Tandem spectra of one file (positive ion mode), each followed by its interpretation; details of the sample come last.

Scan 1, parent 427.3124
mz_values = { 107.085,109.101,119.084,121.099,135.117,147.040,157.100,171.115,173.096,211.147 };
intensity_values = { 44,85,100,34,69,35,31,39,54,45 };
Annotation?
Low-mass fragments fit 135.117 C10H15+, 109.101 C8H13+. Formula: undetermined. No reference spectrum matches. RT 12.0 min.

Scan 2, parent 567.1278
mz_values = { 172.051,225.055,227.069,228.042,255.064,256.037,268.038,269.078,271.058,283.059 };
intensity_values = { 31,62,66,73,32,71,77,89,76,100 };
assignment = ["","C14H9O3+","C14H11O3+","","C15H11O4+","","","C16H13O4+","C15H11O5+","C16H11O5+"]
What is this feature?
Best ion formula, uncertain: C32H23O10+. RT 12.5 min.

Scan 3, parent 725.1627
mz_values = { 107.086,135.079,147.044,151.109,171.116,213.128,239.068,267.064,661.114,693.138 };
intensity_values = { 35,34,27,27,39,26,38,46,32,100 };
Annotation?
Mass differences fit CH4O to 693.138. Low-mass fragments fit 171.116 C13H15+, 107.086 C8H11+. Formula: undetermined. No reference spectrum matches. RT 12.3 min.

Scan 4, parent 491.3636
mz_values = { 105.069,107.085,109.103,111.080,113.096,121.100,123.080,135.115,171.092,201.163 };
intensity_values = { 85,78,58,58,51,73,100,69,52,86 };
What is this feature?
Tentative formulas, best first: C32H47N2O2+ (86% of fragment height). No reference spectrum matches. RT 12.3 min.

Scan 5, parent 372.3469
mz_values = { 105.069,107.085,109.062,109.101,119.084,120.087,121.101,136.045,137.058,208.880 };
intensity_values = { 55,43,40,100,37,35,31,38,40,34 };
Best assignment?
Low-mass fragments fit 121.101 C9H13+, 109.101 C8H13+, 107.085 C8H11+, 105.069 C8H9+. Tentative formulas, best first: C22H46NO3+ (54% of fragment height). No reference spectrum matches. RT 11.9 min.

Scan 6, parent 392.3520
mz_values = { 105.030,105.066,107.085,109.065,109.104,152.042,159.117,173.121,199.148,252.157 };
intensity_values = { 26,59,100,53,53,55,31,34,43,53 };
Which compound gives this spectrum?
Best ion formula, uncertain: C25H46NO2+. Some main peaks are unassigned, so the spectrum may be mixed. RT 12.2 min.

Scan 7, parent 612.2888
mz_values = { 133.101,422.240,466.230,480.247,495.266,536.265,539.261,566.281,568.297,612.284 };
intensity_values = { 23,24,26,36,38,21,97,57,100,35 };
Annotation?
Mass differences fit CO2 to 568.297, CH2O2 to 566.281, C5H8O4 to 480.247, C6H10O4 to 466.230. Low-mass fragments fit 133.101 C10H13+. Tentative formulas, best first: C32H42N3O9+ (88% of fragment height). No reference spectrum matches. RT 12.0 min.

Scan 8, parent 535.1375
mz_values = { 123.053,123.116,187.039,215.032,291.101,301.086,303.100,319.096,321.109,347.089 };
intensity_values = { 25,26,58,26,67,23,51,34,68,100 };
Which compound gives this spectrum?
Low-mass fragments fit 123.116 C9H15+. Tentative formulas, best first: C24H27N2O10S+ (88% of fragment height). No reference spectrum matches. RT 12.5 min.

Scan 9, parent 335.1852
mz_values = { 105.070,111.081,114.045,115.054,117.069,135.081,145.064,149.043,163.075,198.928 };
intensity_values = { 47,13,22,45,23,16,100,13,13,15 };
assignment = ["C8H9+","C7H11O+","","C9H7+","C9H9+","C9H11O+","C10H9O+","C5H9O5+","C10H11O2+",""]
Identity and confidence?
Ion C19H27O5+, likely [M+H]+ of C19H26O5; structure open. RT 11.9 min.
Ranked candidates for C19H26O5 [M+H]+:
CCC(C)C(=O)OCC1(c2ccc(C)cc2OC(=O)C(C)C)CO1, p=0.18
CCC(C)C(=O)Oc1cc(C)ccc1C1(COC(=O)C(C)C)CO1, p=0.08
Cc1ccc(C2(COC(=O)CC(C)C)CO2)c(OC(=O)C(C)C)c1, p=0.06
none of these, p=0.68

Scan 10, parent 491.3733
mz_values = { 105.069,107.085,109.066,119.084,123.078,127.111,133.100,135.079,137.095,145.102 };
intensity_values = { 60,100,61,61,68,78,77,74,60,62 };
assignment = ["C8H9+","C8H11+","C7H9O+","C9H11+","","C8H15O+","C10H13+","C9H11O+","C9H13O+","C11H13+"]
Annotation?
Best ion formula, uncertain: C30H51O5+. RT 12.0 min.

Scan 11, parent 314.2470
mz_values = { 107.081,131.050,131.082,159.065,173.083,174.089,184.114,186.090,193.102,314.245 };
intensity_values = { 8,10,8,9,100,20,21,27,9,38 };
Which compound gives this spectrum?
Tentative formulas, best first: C21H32NO+ (34% of fragment height). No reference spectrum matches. RT 12.1 min.

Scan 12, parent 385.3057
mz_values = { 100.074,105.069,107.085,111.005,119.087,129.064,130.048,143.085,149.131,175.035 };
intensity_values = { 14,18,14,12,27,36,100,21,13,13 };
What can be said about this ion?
Best ion formula, uncertain: C21H41N2O4+. RT 12.5 min.

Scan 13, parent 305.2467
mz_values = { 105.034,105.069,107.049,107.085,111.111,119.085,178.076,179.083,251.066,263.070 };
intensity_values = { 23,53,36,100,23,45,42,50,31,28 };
assignment = ["C7H5O+","C8H9+","C7H7O+","C8H11+","","C9H11+","","","",""]
Identity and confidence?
Ion C20H33O2+, likely [M+H]+ of C20H32O2; structure open. RT 11.9 min.

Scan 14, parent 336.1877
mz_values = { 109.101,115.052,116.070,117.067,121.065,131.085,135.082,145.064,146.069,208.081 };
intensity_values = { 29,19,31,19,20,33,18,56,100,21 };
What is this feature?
Best ion formula, uncertain: C19H27O5+. What was isolated is the M+1 isotope of that ion. RT 11.9 min.

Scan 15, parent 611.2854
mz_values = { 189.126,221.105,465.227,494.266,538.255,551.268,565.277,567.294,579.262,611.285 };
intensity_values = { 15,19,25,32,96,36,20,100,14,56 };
assignment = ["C13H17O+","C15H13N2+","C29H29N4O2+","","C34H36NO5+","C33H35N4O4+","C34H37N4O4+","C34H39N4O4+","C34H35N4O5+","C35H39N4O6+ precursor"]
Annotation?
Best ion formula, uncertain: C35H39N4O6+. RT 12.0 min.

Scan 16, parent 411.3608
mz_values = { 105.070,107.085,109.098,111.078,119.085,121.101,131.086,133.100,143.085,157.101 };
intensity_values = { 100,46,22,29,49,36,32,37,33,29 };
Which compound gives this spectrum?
Tentative formulas, best first: C29H47O+ (68% of fragment height). If C29H47O+: fragments: 157.101 C12H13+, 143.085 C11H11+, 133.100 C10H13+, 131.086 C10H11+, 121.101 C9H13+, 119.085 C9H11+, 107.085 C8H11+, 105.070 C8H9+. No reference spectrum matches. RT 12.2 min.

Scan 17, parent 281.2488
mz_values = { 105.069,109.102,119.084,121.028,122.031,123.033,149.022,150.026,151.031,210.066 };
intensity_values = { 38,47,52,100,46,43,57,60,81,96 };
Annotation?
Best ion formula, uncertain: C18H33O2+. Another ion of the same compound would help confirm this. Some main peaks are unassigned, so the spectrum may be mixed. RT 12.2 min.

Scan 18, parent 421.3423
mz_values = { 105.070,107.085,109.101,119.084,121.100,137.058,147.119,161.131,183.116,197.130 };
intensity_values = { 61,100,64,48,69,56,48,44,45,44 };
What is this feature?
Low-mass fragments fit 109.101 C8H13+, 105.070 C8H9+. Tentative formulas, best first: C25H45N2O3+ (73% of fragment height). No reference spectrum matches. RT 12.6 min.

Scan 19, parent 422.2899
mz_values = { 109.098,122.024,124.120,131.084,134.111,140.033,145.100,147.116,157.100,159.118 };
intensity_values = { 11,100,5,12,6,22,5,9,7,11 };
assignment = ["","C6H4NO2+","","","","C6H6NO3+","C11H13+","C11H15+","C12H13+","C12H15+"]
Identity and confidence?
Best ion formula, uncertain: C24H40NO5+. RT 12.3 min.

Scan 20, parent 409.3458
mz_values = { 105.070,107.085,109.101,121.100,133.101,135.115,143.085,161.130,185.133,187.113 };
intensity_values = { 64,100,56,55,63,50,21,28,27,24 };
assignment = ["C8H9+","C8H11+","C8H13+","C9H13+","C10H13+","C10H15+","C11H11+","","C14H17+",""]
Identity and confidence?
Best ion formula, uncertain: C29H45O+. RT 12.5 min.

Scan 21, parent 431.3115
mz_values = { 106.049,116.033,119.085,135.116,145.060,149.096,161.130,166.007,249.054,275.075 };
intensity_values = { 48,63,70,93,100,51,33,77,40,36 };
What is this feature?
Low-mass fragments fit 116.033 C4H6NO3+, 106.049 C3H8NO3+. Formula: undetermined. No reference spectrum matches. RT 11.8 min.

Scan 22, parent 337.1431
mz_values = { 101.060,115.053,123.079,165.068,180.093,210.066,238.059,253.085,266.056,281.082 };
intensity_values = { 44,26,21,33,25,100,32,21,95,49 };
assignment = ["C5H9O2+","C9H7+","","","","","","C16H13O3+","","C17H13O4+"]
Identity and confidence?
Best ion formula, uncertain: C21H21O4+. RT 12.1 min.

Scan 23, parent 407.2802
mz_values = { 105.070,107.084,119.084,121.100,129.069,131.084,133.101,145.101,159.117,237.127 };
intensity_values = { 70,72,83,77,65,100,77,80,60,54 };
assignment = ["C8H9+","C8H11+","C9H11+","C9H13+","C10H9+","C10H11+","C10H13+","C11H13+","C12H15+",""]
Which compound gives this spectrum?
Best ion formula, uncertain: C24H39O5+. RT 12.3 min.

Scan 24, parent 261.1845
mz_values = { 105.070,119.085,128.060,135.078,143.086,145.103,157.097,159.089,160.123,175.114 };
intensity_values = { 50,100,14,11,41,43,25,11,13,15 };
assignment = ["C8H9+","C9H11+","","","C11H11+","","","","",""]
Identity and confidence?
Best ion formula, uncertain: C17H25O2+. RT 12.1 min.

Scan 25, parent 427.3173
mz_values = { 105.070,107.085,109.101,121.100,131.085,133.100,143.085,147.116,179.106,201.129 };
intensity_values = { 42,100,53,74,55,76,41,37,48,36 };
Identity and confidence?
Low-mass fragments fit 131.085 C10H11+, 109.101 C8H13+, 105.070 C8H9+. Tentative formulas, best first: C23H43N2O5+ (91% of fragment height); C28H43O3+ (92% of fragment height). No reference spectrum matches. RT 12.2 min.

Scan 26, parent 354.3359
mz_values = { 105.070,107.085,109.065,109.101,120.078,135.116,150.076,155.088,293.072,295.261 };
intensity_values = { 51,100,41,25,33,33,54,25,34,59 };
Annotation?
Mass differences fit C3H9N to 295.261. Low-mass fragments fit 109.101 C8H13+, 107.085 C8H11+, 105.070 C8H9+. Formula: undetermined. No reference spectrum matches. RT 12.0 min.

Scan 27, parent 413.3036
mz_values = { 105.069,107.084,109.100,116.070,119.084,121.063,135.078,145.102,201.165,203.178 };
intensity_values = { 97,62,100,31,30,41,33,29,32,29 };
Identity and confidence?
Low-mass fragments fit 116.070 C5H10NO2+, 105.069 C8H9+. Formula: undetermined. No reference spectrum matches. RT 12.2 min.

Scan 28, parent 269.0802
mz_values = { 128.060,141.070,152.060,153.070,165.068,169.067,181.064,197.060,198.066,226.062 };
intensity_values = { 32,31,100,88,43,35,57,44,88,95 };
assignment = ["","C11H9+","","C12H9+","C13H9+","","C13H9O+","C13H9O2+","",""]
What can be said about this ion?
Ion C16H13O4+, likely [M+H]+ of C16H12O4; structure open. RT 12.6 min.
Ranked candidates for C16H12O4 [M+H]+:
Rubiadin 1-methyl ether, COc1c(C)c(O)cc2c1C(=O)c1ccccc1C2=O, p=0.04
7-hydroxy-4-methoxy-6-methylphenanthrene-1,2-dione, COC1=CC(=O)C(=O)c2ccc3cc(O)c(C)cc3c21, p=0.04
6-hydroxy-8-methoxy-5-methylanthracene-1,2-dione, COc1cc(O)c(C)c2cc3c(cc12)C(=O)C(=O)C=C3, p=0.04
2-hydroxy-3-methoxy-1-methylanthracene-9,10-dione, COc1cc2c(c(C)c1O)C(=O)c1ccccc1C2=O, p=0.03
none of these, p=0.85

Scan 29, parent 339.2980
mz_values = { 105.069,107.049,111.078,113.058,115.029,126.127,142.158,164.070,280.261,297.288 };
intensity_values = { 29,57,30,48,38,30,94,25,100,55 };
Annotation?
Mass differences fit C2H2O to 297.288. Low-mass fragments fit 142.158 C9H20N+, 126.127 C8H16N+, 105.069 C8H9+. Tentative formulas, best first: C20H39N2O2+ (83% of fragment height). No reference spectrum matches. RT 12.2 min.

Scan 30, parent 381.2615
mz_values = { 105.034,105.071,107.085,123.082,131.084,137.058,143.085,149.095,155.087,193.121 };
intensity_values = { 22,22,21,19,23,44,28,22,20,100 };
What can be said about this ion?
Low-mass fragments fit 105.071 C8H9+. Formula: undetermined. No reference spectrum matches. RT 12.2 min.

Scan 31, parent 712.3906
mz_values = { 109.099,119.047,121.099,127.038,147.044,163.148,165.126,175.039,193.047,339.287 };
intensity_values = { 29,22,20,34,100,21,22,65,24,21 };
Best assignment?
Low-mass fragments fit 163.148 C12H19+. Formula: undetermined. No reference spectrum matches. RT 12.4 min.

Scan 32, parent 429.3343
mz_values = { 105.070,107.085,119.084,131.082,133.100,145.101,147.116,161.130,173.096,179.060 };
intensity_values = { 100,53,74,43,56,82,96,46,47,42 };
assignment = ["C8H9+","C8H11+","C9H11+","","C10H13+","C11H13+","C11H15+","","C12H13O+",""]
What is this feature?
Best ion formula, uncertain: C28H45O3+. RT 12.2 min.

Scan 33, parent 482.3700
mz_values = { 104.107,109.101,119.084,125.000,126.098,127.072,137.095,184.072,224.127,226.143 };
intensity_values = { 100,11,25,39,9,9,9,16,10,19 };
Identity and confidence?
Low-mass fragments fit 109.101 C8H13+, 104.107 C5H14NO+. Often a marker: 104.107 (choline); isomers are possible. Formula: undetermined. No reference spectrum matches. RT 12.0 min.

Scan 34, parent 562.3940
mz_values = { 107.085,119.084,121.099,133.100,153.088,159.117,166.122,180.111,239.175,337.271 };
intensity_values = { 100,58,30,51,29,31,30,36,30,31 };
assignment = ["C8H11+","C9H11+","C9H13+","C10H13+","","C12H15+","C10H16NO+","","","C21H37O3+"]
Identity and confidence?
Tentatively Galaxolidone, CC1COC(=O)c2cc3c(cc21)C(C)(C)C(C)C3(C)C (C18H24O2, [2M+NH4]+). Another ion of the same compound would help confirm this. RT 12.1 min.

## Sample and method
Sample origin: Oldenlandia diffusa
Mass spectrometer: 6545 Q-TOF LC/MS
Preparation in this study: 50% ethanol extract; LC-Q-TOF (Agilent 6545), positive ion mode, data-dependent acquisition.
Material: herbal medicine (traditional Chinese medicine) extract
Extract: 50% ethanol
Dataset: TCM BHSSC 50% EtOH extract Positive ion data
Repository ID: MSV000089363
